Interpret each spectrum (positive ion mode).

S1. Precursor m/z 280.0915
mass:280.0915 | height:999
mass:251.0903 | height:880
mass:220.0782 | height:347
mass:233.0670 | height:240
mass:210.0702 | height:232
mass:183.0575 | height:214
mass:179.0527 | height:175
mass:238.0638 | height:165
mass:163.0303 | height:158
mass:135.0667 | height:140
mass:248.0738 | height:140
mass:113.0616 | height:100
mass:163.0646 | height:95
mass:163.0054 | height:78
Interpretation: Low-mass fragments fit 135.0667 C6H7N4+. RT 0.9 min.

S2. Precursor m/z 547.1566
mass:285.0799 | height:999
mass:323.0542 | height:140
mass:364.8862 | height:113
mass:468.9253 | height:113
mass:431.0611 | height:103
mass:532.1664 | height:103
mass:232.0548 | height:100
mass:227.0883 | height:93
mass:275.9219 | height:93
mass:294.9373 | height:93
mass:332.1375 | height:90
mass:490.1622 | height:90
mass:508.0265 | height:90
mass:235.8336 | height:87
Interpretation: Candidate ion formulas, none certain: C17H33N4O12P2+, score 0.26. RT 1.0 min.

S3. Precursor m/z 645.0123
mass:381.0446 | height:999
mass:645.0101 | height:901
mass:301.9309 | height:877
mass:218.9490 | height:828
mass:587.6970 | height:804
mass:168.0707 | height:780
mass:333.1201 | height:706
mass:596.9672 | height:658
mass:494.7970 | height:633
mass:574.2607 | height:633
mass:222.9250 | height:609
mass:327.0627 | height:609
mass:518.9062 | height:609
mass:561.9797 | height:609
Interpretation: Likely inorganic or metal-containing ion. RT 1.5 min.

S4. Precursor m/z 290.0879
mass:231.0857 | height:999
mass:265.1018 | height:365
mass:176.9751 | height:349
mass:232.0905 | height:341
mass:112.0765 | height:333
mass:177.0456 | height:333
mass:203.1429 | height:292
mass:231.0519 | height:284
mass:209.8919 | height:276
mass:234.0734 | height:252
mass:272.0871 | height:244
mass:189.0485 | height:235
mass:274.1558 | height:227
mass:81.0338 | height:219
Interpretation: Low-mass fragments fit 112.0765 C6H10NO+, 81.0338 C5H5O+. RT 1.9 min.

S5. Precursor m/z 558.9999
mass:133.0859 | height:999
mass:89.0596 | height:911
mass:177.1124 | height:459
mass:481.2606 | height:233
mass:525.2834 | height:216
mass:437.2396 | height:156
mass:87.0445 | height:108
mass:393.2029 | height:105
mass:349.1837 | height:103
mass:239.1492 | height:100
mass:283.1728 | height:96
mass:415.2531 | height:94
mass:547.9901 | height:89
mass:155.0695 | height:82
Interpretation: Low-mass fragments fit 89.0596 C4H9O2+, 87.0445 C4H7O2+. Commonly read as 89.0596 (polyethylene glycol unit), though other structures fit. RT 3.6 min.

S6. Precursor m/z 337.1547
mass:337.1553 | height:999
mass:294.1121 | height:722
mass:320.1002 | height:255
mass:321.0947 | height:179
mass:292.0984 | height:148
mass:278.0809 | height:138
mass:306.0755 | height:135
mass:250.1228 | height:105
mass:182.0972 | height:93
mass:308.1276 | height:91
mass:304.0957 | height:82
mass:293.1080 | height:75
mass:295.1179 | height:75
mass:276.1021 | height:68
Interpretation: Ion C20H21N2O3+, likely [M+H]+ of C20H20N2O3; structure open. RT 4.0 min.
Annotated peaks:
  m/z 308.1276 C19H18NO3+ (loss of CH3N)
  m/z 294.1121 C18H16NO3+ (loss of C2H5N)
  m/z 292.0984 C18H14NO3+ (loss of C2H7N)
  m/z 278.0809 C17H12NO3+ (loss of C3H9N)
  m/z 276.1021 C18H14NO2+ (loss of C2H7NO)
  m/z 250.1228 C17H16NO+ (loss of C3H5NO2)
  m/z 182.0972 C13H12N+

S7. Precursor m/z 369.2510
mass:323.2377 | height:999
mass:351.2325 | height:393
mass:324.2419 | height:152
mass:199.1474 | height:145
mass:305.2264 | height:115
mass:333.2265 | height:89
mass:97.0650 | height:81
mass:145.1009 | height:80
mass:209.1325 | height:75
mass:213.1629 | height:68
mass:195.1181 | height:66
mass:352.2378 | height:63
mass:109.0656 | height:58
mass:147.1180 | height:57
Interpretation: Low-mass fragments fit 145.1009 C11H13+, 97.0650 C6H9O+. RT 4.7 min.

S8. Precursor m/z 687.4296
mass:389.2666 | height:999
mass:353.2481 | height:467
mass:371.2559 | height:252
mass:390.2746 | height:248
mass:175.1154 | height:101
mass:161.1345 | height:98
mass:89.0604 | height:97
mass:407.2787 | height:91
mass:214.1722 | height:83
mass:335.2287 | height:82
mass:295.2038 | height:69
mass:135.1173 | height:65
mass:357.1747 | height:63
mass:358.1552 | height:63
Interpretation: Low-mass fragments fit 135.1173 C10H15+, 89.0604 C4H9O2+. RT 5.2 min.

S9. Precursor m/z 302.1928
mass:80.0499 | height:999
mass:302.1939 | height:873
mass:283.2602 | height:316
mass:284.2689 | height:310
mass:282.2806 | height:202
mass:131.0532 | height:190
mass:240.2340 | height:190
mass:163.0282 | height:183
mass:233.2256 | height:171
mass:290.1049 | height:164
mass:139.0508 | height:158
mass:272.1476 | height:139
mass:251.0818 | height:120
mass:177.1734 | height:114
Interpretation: Low-mass fragments fit 80.0499 C5H6N+. RT 7.6 min.

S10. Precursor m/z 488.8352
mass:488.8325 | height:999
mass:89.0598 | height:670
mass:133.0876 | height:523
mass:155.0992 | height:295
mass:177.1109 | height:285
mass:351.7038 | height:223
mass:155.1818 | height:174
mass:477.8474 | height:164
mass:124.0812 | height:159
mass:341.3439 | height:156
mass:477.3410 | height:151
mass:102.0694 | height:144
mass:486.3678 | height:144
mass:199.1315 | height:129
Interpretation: Low-mass fragments fit 89.0598 C4H9O2+. Commonly read as 89.0598 (polyethylene glycol unit), though other structures fit. RT 8.3 min.

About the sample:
Species: Homo sapiens
Mass spectrometer: maXis
Study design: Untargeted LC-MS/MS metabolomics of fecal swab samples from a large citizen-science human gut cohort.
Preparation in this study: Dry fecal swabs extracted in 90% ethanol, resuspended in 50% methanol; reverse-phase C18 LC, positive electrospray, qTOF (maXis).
Material: feces
Clinical group: unhealthy (not otherwise specified)
Extract: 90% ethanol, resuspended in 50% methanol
Project: AmericanGut3K dataset
Accession: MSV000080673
